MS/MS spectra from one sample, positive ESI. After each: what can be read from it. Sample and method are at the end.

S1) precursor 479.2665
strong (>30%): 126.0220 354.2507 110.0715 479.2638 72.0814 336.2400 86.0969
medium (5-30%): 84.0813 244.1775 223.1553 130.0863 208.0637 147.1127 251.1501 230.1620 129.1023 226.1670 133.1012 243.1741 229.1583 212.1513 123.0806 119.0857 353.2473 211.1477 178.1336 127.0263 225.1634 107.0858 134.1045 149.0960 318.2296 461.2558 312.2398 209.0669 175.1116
Tentatively CC(CCC(=O)NCCS(=O)(=O)O)C1CCC2C3C(O)CC4CC(=O)CCC4(C)C3CC(O)C12C or a related isomer (C26H43NO7S, [M+H-2H2O]+). Class: Steroids and steroid derivatives. The selected precursor is its M+1 isotope peak. RT = 2.8 min

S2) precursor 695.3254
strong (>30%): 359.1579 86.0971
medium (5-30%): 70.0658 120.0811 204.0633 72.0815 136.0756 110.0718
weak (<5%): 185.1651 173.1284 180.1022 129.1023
Small ions: 120.0811 C8H10N+, 110.0718 C5H8N3+, 86.0971 C5H12N+, 72.0815 C4H10N+, 70.0658 C4H8N+. Often a marker: 120.0811 (phenylalanine immonium), 86.0971 (leucine or isoleucine immonium), 70.0658 (proline immonium); isomers are possible. RT = 2.7 min

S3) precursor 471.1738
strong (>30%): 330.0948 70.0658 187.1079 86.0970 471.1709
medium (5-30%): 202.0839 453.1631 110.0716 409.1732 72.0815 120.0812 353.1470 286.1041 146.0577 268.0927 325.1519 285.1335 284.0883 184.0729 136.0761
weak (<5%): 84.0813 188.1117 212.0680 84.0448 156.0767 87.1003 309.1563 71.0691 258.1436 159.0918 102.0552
Precursor loses H2O to 453.1631. Small ions: 136.0761 C8H10NO+, 120.0812 C8H10N+, 110.0716 C5H8N3+, 86.0970 C5H12N+, 72.0815 C4H10N+, 70.0658 C4H8N+. Often a marker: 110.0716 (histidine immonium), 70.0658 (proline immonium); isomers are possible. Candidate ion formulas, none certain: C22H28N2NaO8+ (95% of fragment height); C20H23N8O6+ (100% of fragment height). RT = 2.7 min

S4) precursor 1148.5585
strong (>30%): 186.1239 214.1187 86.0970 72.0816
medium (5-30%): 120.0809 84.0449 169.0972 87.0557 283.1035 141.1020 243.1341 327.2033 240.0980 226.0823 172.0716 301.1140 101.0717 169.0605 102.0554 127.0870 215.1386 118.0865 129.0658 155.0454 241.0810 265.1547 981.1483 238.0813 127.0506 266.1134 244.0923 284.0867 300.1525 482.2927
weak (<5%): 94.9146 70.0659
Small ions: 172.0716 C6H10N3O3+, 169.0605 C7H9N2O3+, 120.0809 C8H10N+, 101.0717 C4H9N2O+, 87.0557 C3H7N2O+, 86.0970 C5H12N+, 84.0449 C4H6NO+, 72.0816 C4H10N+. Often a marker: 120.0809 (phenylalanine immonium), 86.0970 (leucine or isoleucine immonium), 84.0449 (glutamate or glutamine fragment); isomers are possible. RT = 2.6 min

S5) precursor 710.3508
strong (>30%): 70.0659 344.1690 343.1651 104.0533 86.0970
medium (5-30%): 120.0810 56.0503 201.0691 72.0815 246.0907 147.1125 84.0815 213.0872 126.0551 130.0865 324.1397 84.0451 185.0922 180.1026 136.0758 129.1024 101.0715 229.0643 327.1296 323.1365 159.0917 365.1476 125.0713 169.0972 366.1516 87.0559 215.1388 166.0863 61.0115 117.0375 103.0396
Small ions: 147.1125 C6H15N2O2+, 130.0865 C6H12NO2+, 126.0551 C6H8NO2+, 120.0810 C8H10N+, 86.0970 C5H12N+, 84.0815 C5H10N+, 72.0815 C4H10N+, 70.0659 C4H8N+. Often a marker: 120.0810 (phenylalanine immonium), 86.0970 (leucine or isoleucine immonium), 70.0659 (proline immonium); isomers are possible. RT = 2.7 min

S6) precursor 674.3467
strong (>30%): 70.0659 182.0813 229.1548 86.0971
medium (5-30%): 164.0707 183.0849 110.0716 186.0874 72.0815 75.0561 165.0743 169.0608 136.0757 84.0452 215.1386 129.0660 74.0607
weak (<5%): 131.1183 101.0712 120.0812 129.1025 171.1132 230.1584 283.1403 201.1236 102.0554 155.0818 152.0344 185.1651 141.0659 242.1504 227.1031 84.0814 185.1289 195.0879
Small ions: 169.0608 C7H9N2O3+, 136.0757 C8H10NO+, 110.0716 C5H8N3+, 86.0971 C5H12N+, 84.0452 C4H6NO+, 75.0561 C2H7N2O+, 72.0815 C4H10N+, 70.0659 C4H8N+. Often a marker: 86.0971 (leucine or isoleucine immonium), 70.0659 (proline immonium); isomers are possible. RT = 2.6 min

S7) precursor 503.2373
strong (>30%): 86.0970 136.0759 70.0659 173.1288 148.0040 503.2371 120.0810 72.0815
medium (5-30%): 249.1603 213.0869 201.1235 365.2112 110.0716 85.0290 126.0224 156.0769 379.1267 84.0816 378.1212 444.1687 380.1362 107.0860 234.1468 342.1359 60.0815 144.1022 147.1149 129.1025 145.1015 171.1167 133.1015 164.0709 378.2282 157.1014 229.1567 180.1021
Small ions: 173.1288 C8H17N2O2+, 136.0759 C8H10NO+, 120.0810 C8H10N+, 110.0716 C5H8N3+, 86.0970 C5H12N+, 85.0290 C4H5O2+, 72.0815 C4H10N+, 70.0659 C4H8N+. Often a marker: 136.0759 (tyrosine immonium), 120.0810 (phenylalanine immonium), 110.0716 (histidine immonium); isomers are possible. RT = 2.8 min

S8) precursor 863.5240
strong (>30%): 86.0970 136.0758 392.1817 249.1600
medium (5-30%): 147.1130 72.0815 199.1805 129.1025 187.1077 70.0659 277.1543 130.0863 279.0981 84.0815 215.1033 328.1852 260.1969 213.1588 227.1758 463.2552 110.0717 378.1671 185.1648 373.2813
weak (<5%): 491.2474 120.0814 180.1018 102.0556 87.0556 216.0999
Small ions: 147.1130 C6H15N2O2+, 136.0758 C8H10NO+, 130.0863 C6H12NO2+, 129.1025 C6H13N2O+, 86.0970 C5H12N+, 84.0815 C5H10N+, 72.0815 C4H10N+, 70.0659 C4H8N+. Often a marker: 136.0758 (tyrosine immonium), 86.0970 (leucine or isoleucine immonium); isomers are possible. RT = 2.7 min

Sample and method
Species: Mus musculus
Instrument: Q Exactive
Material: feces
Treatment: no spike-in
Genotype: ApoE knockout
Study: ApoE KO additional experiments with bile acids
Tags: Fecal, Mice, Bile acids
MassIVE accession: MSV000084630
